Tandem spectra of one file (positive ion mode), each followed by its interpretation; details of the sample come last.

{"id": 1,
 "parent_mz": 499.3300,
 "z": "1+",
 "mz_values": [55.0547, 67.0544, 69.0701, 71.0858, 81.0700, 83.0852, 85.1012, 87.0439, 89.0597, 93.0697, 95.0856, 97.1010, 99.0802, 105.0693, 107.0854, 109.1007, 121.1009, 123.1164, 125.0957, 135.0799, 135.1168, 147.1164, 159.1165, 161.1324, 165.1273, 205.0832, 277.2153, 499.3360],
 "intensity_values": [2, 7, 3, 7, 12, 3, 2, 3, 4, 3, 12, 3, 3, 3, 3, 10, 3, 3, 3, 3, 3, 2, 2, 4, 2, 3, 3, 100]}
Small ions: 161.1324 C12H17+, 159.1165 C12H15+, 147.1164 C11H15+, 135.1168 C10H15+, 123.1164 C9H15+, 109.1007 C8H13+, 107.0854 C8H11+, 105.0693 C8H9+, 97.1010 C7H13+, 95.0856 C7H11+, 93.0697 C7H9+, 89.0597 C4H9O2+, 87.0439 C4H7O2+, 85.1012 C6H13+, 83.0852 C6H11+, 81.0700 C6H9+, 71.0858 C5H11+, 69.0701 C5H9+, 67.0544 C5H7+, 55.0547 C4H7+. Retention 5.6 min.

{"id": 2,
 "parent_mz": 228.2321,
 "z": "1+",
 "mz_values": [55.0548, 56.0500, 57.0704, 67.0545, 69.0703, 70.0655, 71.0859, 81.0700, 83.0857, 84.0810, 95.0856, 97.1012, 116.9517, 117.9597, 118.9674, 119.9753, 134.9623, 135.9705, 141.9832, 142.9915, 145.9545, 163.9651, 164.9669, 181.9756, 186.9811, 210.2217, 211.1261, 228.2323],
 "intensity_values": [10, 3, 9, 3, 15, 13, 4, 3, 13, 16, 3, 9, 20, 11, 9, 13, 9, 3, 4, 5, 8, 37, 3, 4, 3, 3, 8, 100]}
Best ion formula, uncertain: C14H30NO+. This scan alone may not settle the call. Retention 5.7 min.

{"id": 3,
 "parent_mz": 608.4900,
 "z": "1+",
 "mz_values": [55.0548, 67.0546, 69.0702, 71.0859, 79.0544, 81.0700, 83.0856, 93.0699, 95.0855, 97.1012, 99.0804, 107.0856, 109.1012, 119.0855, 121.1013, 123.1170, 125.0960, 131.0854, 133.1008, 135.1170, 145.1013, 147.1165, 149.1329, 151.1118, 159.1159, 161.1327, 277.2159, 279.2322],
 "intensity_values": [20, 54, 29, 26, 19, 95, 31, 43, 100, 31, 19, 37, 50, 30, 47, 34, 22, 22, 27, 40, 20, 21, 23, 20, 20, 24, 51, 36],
 "ann": ["C4H7+", "C5H7+", "C5H9+", "C5H11+", "C6H7+", "C6H9+", "C6H11+", "C7H9+", "C7H11+", "C7H13+", "C6H11O+", "C8H11+", "C8H13+", "C9H11+", "", "C9H15+", "C8H13O+", "C10H11+", "", "C10H15+", "C11H13+", "C11H15+", "C11H17+", "C10H15O+", "C12H15+", "C12H17+", "C18H29O2+", "C18H31O2+"]}
Best ion formula, uncertain: C36H66NO6+. This ion alone may not settle the call. Retention 5.6 min.

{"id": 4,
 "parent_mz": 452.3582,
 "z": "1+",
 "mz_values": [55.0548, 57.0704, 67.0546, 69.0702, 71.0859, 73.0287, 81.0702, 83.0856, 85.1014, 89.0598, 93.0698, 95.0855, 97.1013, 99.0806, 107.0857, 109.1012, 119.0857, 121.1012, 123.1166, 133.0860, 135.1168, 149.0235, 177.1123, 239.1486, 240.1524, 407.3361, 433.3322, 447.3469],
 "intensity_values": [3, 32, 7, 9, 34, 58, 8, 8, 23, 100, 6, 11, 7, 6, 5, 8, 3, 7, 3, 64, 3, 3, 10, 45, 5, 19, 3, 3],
 "ann": ["", "C4H9+", "C5H7+", "C5H9+", "C5H11+", "C3H5O2+", "C6H9+", "C6H11+", "C6H13+", "C4H9O2+", "C7H9+", "C7H11+", "C7H13+", "C6H11O+", "C8H11+", "C8H13+", "", "", "", "", "", "", "C8H17O4+", "C10H23O6+", "", "C22H47O6+", "", ""]}
Likely formula C23H46O7 ([M+NH4]+, ion C23H50NO7+). Retention 5.6 min.
Structure candidates for C23H46O7 [M+NH4]+, most likely first: 0.09 CCCCCCCCCCCCOCCOCCOCCOCCOCCOC=O (in silico) | 0.07 C=CCCCCCCCCCOCCOCCOCCOCCOCCOCCO | 0.84 none of these

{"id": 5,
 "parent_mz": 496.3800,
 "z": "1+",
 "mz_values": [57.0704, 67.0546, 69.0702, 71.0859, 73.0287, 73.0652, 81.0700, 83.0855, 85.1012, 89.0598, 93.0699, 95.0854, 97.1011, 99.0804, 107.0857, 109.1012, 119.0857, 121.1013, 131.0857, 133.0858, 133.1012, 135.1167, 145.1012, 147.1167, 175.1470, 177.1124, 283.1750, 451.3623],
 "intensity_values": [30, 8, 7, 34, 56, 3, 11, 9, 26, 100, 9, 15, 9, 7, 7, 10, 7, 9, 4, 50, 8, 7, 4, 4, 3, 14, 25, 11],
 "ann": ["C4H9+", "C5H7+", "C5H9+", "C5H11+", "C3H5O2+", "", "C6H9+", "C6H11+", "C6H13+", "C4H9O2+", "C7H9+", "C7H11+", "C7H13+", "C6H11O+", "C8H11+", "C8H13+", "C9H11+", "", "", "", "", "C10H15+", "C11H13+", "C11H15+", "", "C8H17O4+", "C12H27O7+", "C24H51O7+"]}
Likely formula C25H50O8 ([M+NH4]+, ion C25H54NO8+). Retention 5.6 min.
Structure candidates for C25H50O8 [M+NH4]+, most likely first: 0.18 CCCCCCCCCCCCOCCOCCOCCOCCOCCOCCOC=O (in silico) | 0.82 none of these

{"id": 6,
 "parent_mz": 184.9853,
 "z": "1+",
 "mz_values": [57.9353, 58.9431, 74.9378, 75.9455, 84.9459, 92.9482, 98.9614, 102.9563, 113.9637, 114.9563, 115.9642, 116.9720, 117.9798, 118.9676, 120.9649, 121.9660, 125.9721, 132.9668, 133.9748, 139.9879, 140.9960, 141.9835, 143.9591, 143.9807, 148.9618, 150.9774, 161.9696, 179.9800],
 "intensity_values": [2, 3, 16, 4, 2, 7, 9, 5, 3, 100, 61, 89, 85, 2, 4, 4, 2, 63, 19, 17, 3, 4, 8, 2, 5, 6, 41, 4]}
Reads as inorganic or metal-containing ion. Retention 5.6 min.

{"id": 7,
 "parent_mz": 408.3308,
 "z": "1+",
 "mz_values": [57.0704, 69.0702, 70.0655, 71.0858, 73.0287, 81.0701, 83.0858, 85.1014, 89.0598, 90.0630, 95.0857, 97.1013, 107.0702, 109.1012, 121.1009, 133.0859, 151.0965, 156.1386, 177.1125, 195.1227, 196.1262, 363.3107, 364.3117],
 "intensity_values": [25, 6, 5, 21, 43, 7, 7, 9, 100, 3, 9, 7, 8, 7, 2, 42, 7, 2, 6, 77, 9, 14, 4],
 "ann": ["C4H9+", "C5H9+", "", "C5H11+", "C3H5O2+", "C6H9+", "C6H11+", "C6H13+", "", "", "C7H11+", "C7H13+", "C4H11O3+", "C8H13+", "", "", "C6H15O4+", "", "", "C8H19O5+", "", "C20H43O5+", ""]}
[M+NH4]+ of C21H42O6; a weak lead is 2-[2-[2-(2-dodecoxyethoxy)ethoxy]ethoxy]ethyl formate, CCCCCCCCCCCCOCCOCCOCCOCCOC=O or something close to it. Class: Carboxylic acids and derivatives. Retention 5.6 min.
Structure candidates for C21H42O6 [M+NH4]+, most likely first: 0.69 2-[2-[2-(2-dodecoxyethoxy)ethoxy]ethoxy]ethyl formate, CCCCCCCCCCCCOCCOCCOCCOCCOC=O | 0.31 none of these

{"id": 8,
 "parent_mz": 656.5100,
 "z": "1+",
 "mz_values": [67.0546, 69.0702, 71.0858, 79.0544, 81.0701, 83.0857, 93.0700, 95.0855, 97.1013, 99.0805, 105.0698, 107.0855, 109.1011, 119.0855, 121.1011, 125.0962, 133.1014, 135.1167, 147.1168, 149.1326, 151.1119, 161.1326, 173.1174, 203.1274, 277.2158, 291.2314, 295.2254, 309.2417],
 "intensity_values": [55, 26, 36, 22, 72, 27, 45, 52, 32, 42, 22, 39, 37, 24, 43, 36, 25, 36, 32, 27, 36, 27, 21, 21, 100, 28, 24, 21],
 "ann": ["C5H7+", "C5H9+", "C5H11+", "C6H7+", "C6H9+", "C6H11+", "C7H9+", "C7H11+", "C7H13+", "C6H11O+", "C8H9+", "C8H11+", "C8H13+", "C9H11+", "", "C8H13O+", "", "C10H15+", "C11H15+", "C11H17+", "C10H15O+", "C12H17+", "C9H17O3+", "C10H19O4+", "C18H29O2+", "C19H31O2+", "C18H31O3+", "C19H33O3+"]}
Likely formula C37H66O8 ([M+NH4]+, ion C37H70NO8+). Retention 5.6 min.

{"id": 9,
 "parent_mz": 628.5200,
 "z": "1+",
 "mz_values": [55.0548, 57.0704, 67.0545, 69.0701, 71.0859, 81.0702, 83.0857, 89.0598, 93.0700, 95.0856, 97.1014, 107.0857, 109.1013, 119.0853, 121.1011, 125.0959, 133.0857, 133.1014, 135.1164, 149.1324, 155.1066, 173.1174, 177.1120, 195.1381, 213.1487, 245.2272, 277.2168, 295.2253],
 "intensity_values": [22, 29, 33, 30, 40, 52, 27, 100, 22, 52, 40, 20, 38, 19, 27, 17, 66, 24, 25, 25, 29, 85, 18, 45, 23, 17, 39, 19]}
Small ions: 149.1324 C11H17+, 135.1164 C10H15+, 119.0853 C9H11+, 109.1013 C8H13+, 107.0857 C8H11+, 97.1014 C7H13+, 95.0856 C7H11+, 93.0700 C7H9+, 89.0598 C4H9O2+, 83.0857 C6H11+, 81.0702 C6H9+, 71.0859 C5H11+, 69.0701 C5H9+, 67.0545 C5H7+, 57.0704 C4H9+, 55.0548 C4H7+. Retention 5.7 min.

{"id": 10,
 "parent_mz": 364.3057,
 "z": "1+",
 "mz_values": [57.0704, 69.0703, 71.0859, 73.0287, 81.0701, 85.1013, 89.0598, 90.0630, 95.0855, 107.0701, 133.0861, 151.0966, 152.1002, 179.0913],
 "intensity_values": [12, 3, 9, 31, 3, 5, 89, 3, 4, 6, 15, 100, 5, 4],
 "ann": ["C4H9+", "", "C5H11+", "C3H5O2+", "", "C6H13+", "", "", "", "C4H11O3+", "", "C6H15O4+", "", ""]}
[M+NH4]+ of C19H38O5; probably 2-[2-(2-dodecoxyethoxy)ethoxy]ethyl formate, CCCCCCCCCCCCOCCOCCOCCOC=O or a near isomer. Retention 5.7 min.
Structure candidates for C19H38O5 [M+NH4]+, most likely first: 0.71 2-[2-(2-dodecoxyethoxy)ethoxy]ethyl formate, CCCCCCCCCCCCOCCOCCOCCOC=O | 0.29 none of these

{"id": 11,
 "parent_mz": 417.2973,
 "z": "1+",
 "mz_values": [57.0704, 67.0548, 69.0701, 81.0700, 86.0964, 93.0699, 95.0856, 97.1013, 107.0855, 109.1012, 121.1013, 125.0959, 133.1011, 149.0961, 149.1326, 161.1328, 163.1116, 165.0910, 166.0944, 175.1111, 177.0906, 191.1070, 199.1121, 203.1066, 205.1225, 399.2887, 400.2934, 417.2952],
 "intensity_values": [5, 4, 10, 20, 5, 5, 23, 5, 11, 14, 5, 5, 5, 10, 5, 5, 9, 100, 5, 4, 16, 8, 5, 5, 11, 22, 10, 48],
 "ann": ["C4H9+", "C5H7+", "C5H9+", "C6H9+", "", "C7H9+", "C7H11+", "C7H13+", "C8H11+", "C8H13+", "", "C8H13O+", "", "C10H13O+", "C11H17+", "C12H17+", "C11H15O+", "C10H13O2+", "", "C12H15O+", "C11H13O2+", "C12H15O2+", "C14H15O+", "C13H15O2+", "C13H17O2+", "C26H39O3+", "", "precursor"]}
Likely formula C26H40O4 ([M+H]+, ion C26H41O4+). Class: Prenol lipids. Retention 5.6 min.
Structure candidates for C26H40O4 [M+H]+, most likely first: 0.08 CC(=CCCCCC(C)C(=O)O)CCCC1(C)CCc2c(C)c(O)c(C)c(C)c2O1 | 0.05 CC(=CCCC(C)CCCC1(C)CCc2c(C)c(O)c(C)c(C)c2O1)CCC(=O)O (in silico) | 0.87 none of these

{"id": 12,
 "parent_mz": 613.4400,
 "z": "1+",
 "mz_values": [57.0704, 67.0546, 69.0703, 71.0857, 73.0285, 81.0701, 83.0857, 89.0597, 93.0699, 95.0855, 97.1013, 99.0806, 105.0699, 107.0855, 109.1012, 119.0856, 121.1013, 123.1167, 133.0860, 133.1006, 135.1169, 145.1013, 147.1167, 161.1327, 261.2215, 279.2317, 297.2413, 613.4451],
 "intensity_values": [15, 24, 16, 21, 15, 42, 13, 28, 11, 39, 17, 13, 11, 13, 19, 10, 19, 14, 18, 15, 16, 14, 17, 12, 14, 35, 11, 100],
 "ann": ["C4H9+", "C5H7+", "C5H9+", "C5H11+", "C3H5O2+", "C6H9+", "C6H11+", "", "C7H9+", "C7H11+", "C7H13+", "C6H11O+", "C8H9+", "C8H11+", "C8H13+", "C9H11+", "", "C9H15+", "", "", "C10H15+", "C11H13+", "C11H15+", "C12H17+", "C18H29O+", "C18H31O2+", "", "precursor"]}
Likely formula C36H62O6 ([M+Na]+, ion C36H62NaO6+). Retention 5.6 min.

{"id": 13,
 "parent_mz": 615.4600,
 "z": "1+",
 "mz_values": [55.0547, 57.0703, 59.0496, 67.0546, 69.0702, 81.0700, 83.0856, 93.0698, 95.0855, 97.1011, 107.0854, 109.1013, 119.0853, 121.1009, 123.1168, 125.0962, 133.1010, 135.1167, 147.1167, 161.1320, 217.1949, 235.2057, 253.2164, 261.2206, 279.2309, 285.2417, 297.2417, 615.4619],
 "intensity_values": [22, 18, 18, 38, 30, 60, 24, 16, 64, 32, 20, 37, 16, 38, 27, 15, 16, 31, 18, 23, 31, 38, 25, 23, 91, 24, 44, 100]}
Small ions: 161.1320 C12H17+, 147.1167 C11H15+, 135.1167 C10H15+, 123.1168 C9H15+, 119.0853 C9H11+, 109.1013 C8H13+, 107.0854 C8H11+, 97.1011 C7H13+, 95.0855 C7H11+, 93.0698 C7H9+, 83.0856 C6H11+, 81.0700 C6H9+, 69.0702 C5H9+, 67.0546 C5H7+, 59.0496 C3H7O+, 57.0703 C4H9+, 55.0547 C4H7+. Candidate ion formulas, none certain: C38H63O6+ 0.39. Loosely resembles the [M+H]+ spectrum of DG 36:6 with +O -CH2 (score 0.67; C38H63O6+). Retention 5.7 min.

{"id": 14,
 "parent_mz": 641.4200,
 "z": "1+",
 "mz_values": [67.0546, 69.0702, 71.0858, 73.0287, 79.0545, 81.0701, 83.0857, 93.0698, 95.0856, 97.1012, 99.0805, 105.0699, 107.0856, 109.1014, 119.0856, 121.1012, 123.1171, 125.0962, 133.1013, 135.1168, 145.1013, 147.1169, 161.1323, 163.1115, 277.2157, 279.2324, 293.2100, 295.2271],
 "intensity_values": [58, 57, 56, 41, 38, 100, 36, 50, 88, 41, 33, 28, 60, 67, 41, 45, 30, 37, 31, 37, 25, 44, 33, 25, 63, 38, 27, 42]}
Small ions: 161.1323 C12H17+, 147.1169 C11H15+, 145.1013 C11H13+, 135.1168 C10H15+, 123.1171 C9H15+, 119.0856 C9H11+, 109.1014 C8H13+, 107.0856 C8H11+, 105.0699 C8H9+, 97.1012 C7H13+, 95.0856 C7H11+, 93.0698 C7H9+, 83.0857 C6H11+, 81.0701 C6H9+, 79.0545 C6H7+, 73.0287 C3H5O2+, 71.0858 C5H11+, 69.0702 C5H9+, 67.0546 C5H7+. Retention 5.6 min.

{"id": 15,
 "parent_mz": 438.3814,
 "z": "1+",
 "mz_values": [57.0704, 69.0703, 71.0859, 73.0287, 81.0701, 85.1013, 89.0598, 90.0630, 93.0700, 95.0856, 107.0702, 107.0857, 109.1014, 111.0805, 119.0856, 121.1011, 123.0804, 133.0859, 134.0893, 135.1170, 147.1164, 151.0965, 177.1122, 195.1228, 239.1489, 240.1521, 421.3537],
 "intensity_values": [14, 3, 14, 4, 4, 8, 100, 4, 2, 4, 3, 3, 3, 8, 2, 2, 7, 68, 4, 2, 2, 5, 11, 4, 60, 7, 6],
 "ann": ["C4H9+", "", "C5H11+", "", "C6H9+", "C6H13+", "", "", "", "C7H11+", "", "", "", "C7H11O+", "", "", "C8H11O+", "", "", "", "", "C6H15O4+", "", "C8H19O5+", "C10H23O6+", "", "C23H49O6+"]}
Likely formula C23H48O6 ([M+NH4]+, ion C23H52NO6+). Retention 5.6 min.
Structure candidates for C23H48O6 [M+NH4]+, most likely first: 0.13 2-[2-[2-[2-(2-tridecoxyethoxy)ethoxy]ethoxy]ethoxy]ethanol, CCCCCCCCCCCCCOCCOCCOCCOCCOCCO | 0.08 CCCCCCCCCCCC(C)OCCOCCOCCOCCOCCO (in silico) | 0.03 CCCCCCCC(CCCCC)OCCOCCOCCOCCOCCO | 0.76 none of these

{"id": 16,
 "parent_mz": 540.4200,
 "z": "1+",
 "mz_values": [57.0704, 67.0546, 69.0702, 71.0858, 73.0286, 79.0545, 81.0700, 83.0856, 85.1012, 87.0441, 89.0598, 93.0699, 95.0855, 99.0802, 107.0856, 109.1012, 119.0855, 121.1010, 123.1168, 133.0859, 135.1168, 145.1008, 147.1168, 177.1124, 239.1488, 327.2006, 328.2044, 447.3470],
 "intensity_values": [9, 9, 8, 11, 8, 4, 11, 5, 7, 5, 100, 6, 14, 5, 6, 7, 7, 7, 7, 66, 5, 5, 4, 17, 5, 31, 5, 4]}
Small ions: 145.1008 C11H13+, 123.1168 C9H15+, 119.0855 C9H11+, 109.1012 C8H13+, 107.0856 C8H11+, 95.0855 C7H11+, 93.0699 C7H9+, 89.0598 C4H9O2+, 87.0441 C4H7O2+, 85.1012 C6H13+, 81.0700 C6H9+, 73.0286 C3H5O2+, 71.0858 C5H11+, 69.0702 C5H9+, 67.0546 C5H7+, 57.0704 C4H9+. Retention 5.6 min.

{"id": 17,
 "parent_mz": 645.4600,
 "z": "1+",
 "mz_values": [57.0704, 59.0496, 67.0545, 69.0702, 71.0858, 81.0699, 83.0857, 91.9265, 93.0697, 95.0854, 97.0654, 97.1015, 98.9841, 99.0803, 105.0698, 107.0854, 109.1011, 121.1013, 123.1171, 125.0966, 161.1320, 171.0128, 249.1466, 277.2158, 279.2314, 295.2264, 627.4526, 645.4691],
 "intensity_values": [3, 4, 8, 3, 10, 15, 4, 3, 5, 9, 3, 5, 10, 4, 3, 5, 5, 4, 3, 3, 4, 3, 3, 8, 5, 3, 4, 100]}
Precursor loses H2O to 627.4526. Small ions: 161.1320 C12H17+, 125.0966 C8H13O+, 123.1171 C9H15+, 109.1011 C8H13+, 107.0854 C8H11+, 105.0698 C8H9+, 97.1015 C7H13+, 97.0654 C6H9O+, 95.0854 C7H11+, 93.0697 C7H9+, 83.0857 C6H11+, 81.0699 C6H9+, 71.0858 C5H11+, 69.0702 C5H9+, 67.0545 C5H7+, 59.0496 C3H7O+, 57.0704 C4H9+. Candidate ion formulas, none certain: C34H66N2O7P+ 0.37. Retention 5.6 min.

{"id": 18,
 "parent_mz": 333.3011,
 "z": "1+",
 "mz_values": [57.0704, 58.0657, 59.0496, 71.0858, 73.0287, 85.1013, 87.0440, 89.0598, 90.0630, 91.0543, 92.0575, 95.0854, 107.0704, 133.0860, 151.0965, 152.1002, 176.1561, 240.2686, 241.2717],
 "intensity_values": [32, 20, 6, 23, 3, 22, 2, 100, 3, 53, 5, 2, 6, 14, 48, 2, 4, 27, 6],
 "ann": ["C4H9+", "", "C3H7O+", "C5H11+", "", "C6H13+", "", "", "", "C7H7+", "", "", "C4H11O3+", "", "C6H15O4+", "", "", "", ""]}
[M+H]+ of C19H40O4; a weak lead is 2-[2-(2-tridecoxyethoxy)ethoxy]ethanol, CCCCCCCCCCCCCOCCOCCOCCO or something close to it. Retention 5.6 min.
Structure candidates for C19H40O4 [M+H]+, most likely first: 0.59 2-[2-(2-tridecoxyethoxy)ethoxy]ethanol, CCCCCCCCCCCCCOCCOCCOCCO | 0.04 2-[2-[2-(11-methyldodecoxy)ethoxy]ethoxy]ethanol, CC(C)CCCCCCCCCCOCCOCCOCCO | 0.37 none of these

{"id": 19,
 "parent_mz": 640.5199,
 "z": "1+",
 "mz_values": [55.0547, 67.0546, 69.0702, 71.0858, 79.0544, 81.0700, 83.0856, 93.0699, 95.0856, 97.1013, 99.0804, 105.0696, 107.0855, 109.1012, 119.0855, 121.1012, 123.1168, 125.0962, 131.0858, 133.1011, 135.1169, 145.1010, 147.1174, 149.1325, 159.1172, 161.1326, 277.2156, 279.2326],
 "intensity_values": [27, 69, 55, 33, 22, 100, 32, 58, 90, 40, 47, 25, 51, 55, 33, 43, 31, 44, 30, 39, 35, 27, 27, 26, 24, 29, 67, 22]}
Small ions: 161.1326 C12H17+, 159.1172 C12H15+, 149.1325 C11H17+, 147.1174 C11H15+, 145.1010 C11H13+, 135.1169 C10H15+, 131.0858 C10H11+, 123.1168 C9H15+, 119.0855 C9H11+, 109.1012 C8H13+, 107.0855 C8H11+, 105.0696 C8H9+, 97.1013 C7H13+, 95.0856 C7H11+, 93.0699 C7H9+, 83.0856 C6H11+, 81.0700 C6H9+, 79.0544 C6H7+, 71.0858 C5H11+, 69.0702 C5H9+, 67.0546 C5H7+, 55.0547 C4H7+. Retention 5.7 min.

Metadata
Species: Mus musculus
Instrument: Q Exactive
Preparation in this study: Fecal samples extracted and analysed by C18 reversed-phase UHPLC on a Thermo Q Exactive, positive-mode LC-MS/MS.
This injection: method: C18 RP UHPLC, Q Exactive, positive mode; strain: C57BL/6N; material: feces; treatment: sleep disruption; latitude and longitude as deposited: 42.06 N, 87.67 W; medium: regular chow diet; time: before sleep disruption
Title: ONR MouseStudy
